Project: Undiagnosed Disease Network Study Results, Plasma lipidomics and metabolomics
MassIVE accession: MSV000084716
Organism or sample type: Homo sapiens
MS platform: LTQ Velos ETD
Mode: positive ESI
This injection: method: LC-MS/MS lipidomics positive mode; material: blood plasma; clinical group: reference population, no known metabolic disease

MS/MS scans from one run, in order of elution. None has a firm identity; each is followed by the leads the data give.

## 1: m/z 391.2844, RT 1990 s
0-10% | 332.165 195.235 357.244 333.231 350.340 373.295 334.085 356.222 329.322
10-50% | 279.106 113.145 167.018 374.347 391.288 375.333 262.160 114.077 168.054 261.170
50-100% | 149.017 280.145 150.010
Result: Ion formula C24H39O4+; adduct and structure open. A better scan would help confirm this. Much of the strong signal is not assigned to this ion.

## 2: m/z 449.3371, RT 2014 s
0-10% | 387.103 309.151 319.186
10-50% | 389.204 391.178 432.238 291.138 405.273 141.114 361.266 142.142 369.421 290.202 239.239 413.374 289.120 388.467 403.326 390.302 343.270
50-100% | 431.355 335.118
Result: Tentative composition C26H45N2O4+. A better scan would help confirm this. Much of the strong signal is not assigned to this ion.

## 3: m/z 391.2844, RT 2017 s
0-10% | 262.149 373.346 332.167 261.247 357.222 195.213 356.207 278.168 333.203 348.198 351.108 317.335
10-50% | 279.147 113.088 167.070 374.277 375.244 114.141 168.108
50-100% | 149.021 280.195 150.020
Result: Tentative composition C24H39O4+. Much of the strong signal is not assigned to this ion.

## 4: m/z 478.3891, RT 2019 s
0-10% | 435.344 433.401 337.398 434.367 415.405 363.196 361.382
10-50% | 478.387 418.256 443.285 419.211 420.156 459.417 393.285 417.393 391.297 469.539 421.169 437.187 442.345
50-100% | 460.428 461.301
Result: Tentative composition C29H52NO4+. A better scan would help confirm this. Much of the strong signal is not assigned to this ion.

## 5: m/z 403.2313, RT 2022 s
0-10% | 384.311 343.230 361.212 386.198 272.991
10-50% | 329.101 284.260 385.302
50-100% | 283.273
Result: Tentative composition C20H35O8+. A better scan would help confirm this. Much of the strong signal is not assigned to this ion.

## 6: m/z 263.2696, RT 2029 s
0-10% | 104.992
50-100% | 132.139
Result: Tentative composition C14H35N2O2+. Estimated probability 0.74.
Annotated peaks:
  132.139: C7H18NO+

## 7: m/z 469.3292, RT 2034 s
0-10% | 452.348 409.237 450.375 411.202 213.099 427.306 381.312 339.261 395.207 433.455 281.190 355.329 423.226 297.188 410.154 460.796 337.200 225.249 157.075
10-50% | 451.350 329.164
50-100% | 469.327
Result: Tentative composition C28H46NaO4+. Another ion of the same compound would help confirm this.
